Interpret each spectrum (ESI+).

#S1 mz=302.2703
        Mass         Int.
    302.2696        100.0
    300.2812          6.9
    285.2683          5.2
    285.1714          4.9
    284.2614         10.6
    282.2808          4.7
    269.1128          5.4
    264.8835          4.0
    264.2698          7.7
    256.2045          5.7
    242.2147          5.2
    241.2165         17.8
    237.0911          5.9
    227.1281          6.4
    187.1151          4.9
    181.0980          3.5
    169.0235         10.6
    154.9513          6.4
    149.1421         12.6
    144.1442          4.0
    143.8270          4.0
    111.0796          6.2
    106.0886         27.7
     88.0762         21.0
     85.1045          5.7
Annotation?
Ion C17H36NO3+, likely [M+H]+ of C17H35NO3; structure open. Eluted at 7.6 min.

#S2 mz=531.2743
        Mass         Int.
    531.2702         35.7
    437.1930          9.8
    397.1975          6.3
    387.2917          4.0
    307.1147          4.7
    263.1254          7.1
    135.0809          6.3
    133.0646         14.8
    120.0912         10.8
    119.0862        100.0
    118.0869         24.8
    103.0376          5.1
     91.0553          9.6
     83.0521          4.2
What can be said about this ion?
No annotation. Eluted at 7.3 min.

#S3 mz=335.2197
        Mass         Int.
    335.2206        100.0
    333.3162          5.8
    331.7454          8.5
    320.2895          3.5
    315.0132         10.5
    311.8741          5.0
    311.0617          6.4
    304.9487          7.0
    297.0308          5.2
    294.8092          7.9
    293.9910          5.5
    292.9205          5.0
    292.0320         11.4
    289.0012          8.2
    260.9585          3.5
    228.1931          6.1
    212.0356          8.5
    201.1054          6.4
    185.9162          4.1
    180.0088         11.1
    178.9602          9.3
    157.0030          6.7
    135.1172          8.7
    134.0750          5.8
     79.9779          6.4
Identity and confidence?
Tentative composition C18H32NaO4+. This scan alone may not settle the call. Eluted at 7.4 min.

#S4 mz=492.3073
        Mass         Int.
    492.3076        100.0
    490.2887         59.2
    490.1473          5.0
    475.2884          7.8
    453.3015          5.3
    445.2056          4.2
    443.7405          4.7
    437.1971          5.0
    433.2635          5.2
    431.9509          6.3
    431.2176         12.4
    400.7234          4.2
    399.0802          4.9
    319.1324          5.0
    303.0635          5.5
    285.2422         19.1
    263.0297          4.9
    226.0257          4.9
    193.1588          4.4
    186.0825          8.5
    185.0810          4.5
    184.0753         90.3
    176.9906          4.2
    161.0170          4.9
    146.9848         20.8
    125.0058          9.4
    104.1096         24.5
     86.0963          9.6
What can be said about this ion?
Ion formula C24H47NO7P+; adduct and structure open. This scan alone may not settle the call. Eluted at 7.3 min.

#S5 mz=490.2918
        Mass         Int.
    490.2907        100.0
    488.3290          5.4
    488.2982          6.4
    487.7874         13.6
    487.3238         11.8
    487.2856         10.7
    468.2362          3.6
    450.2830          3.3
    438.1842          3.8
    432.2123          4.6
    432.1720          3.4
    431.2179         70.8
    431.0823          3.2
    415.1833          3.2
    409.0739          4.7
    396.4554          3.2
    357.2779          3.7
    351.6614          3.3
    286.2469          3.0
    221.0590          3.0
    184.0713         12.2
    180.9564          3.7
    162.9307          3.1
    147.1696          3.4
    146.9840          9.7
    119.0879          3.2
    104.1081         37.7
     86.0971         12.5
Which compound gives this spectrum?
A weak lead: LPC 14:0, C22H46NO7P, [M+Na]+. Estimated probability 0.58. Eluted at 7.5 min.
Peak assignments: 86.0971 C5H12N+ | 104.1081 C5H14NO+ | 146.9840 C4H4O4P+ | 431.2179 C19H37NaO7P+ (C3H9N lost) | 432.2123 C18H36NNaO7P+ (C4H10 lost) | 490.2907 C22H46NNaO7P+ precursor

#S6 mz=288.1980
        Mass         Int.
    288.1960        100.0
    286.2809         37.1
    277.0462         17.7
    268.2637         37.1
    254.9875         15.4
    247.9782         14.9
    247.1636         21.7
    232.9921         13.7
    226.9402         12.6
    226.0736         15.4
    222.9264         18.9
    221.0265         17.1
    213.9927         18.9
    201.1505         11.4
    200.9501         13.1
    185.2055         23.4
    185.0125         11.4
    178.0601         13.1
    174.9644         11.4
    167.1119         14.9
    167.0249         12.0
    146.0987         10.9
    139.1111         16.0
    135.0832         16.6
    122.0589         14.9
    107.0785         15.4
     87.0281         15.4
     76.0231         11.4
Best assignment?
Tentative composition C18H26NO2+. This scan alone may not settle the call. Eluted at 7.3 min.

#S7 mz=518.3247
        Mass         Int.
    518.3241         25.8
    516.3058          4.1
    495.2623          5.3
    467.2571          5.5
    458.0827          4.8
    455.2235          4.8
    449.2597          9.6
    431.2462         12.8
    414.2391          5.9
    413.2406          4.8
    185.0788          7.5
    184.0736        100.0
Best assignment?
A weak lead: LPC 18:3, C26H48NO7P, [M+H]+. Estimated probability 0.64. Eluted at 7.5 min.
Peak assignments: 184.0736 C5H15NO4P+ | 431.2462 C21H38NO6P+• | 518.3241 C26H49NO7P+ precursor

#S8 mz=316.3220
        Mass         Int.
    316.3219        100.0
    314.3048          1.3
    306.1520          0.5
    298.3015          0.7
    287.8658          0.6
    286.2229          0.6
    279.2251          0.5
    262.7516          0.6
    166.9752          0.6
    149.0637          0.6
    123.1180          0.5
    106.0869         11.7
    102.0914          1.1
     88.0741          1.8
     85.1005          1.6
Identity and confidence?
Tentative composition C19H42NO2+. This scan alone may not settle the call. Estimated probability 0.84. Eluted at 7.5 min.
Peak assignments: 85.1005 C6H13+ | 123.1180 C9H15+ | 316.3219 C19H42NO2+ precursor

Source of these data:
Source: Mus musculus
Acquired on: maXis
Preparation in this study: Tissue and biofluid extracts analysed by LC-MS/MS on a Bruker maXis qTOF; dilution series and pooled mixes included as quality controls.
Sample: material: colon; treatment: poly I:C, no Streptococcus
Dataset: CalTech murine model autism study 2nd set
